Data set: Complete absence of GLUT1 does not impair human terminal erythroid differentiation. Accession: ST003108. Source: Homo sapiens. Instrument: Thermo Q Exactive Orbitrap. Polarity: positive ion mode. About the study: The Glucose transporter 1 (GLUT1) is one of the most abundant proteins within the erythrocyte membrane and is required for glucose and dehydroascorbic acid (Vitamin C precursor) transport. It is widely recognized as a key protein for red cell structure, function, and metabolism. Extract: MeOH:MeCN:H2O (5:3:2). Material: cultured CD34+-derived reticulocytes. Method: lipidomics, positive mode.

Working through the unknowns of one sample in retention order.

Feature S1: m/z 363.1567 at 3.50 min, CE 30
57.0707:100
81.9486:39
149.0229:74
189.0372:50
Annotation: Best ion formula, uncertain: C21H24NaO4+. The spectrum may be mixed.
Assigned peaks: 57.0707 = C4H9+; 149.0229 = C8H5O3+

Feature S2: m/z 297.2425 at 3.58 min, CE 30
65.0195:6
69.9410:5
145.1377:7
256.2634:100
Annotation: Best ion formula, uncertain: C18H33O3+. Much of the strong signal is not assigned to this ion. The spectrum may be mixed.

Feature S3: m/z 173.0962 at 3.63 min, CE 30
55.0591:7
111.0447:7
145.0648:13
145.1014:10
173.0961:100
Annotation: Best ion formula, uncertain: C12H13O+. Possibly formed in the source. The spectrum may be mixed.
Assigned peaks: 145.0648 = C10H9O+ loss of C2H4; 145.1014 = C11H13+ loss of CO; 173.0961 = C12H13O+ (precursor)

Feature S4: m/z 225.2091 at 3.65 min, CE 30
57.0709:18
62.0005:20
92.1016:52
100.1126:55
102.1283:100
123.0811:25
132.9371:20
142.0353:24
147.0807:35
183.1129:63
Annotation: No annotation. The spectrum may be mixed.

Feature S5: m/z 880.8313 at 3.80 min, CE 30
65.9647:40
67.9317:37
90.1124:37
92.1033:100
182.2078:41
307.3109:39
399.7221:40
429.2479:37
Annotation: The ion is C55H110NO6+. This scan alone may not settle the call. Much of the strong signal is not assigned to this ion.

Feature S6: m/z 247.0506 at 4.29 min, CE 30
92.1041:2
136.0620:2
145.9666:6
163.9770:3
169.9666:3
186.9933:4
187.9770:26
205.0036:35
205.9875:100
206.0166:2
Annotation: Likely inorganic or metal-containing ion.

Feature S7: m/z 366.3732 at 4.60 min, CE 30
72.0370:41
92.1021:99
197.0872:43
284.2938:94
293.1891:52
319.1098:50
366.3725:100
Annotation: Best ion formula, uncertain: C24H48NO+. This scan alone may not settle the call. Much of the strong signal is not assigned to this ion.

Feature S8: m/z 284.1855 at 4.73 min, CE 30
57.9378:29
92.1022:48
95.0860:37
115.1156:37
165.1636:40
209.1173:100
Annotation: Best ion formula, uncertain: C15H26NO4+. The spectrum may be mixed.
Assigned peaks: 95.0860 = C7H11+; 165.1636 = C12H21+; 209.1173 = C12H17O3+ loss of C3H9NO
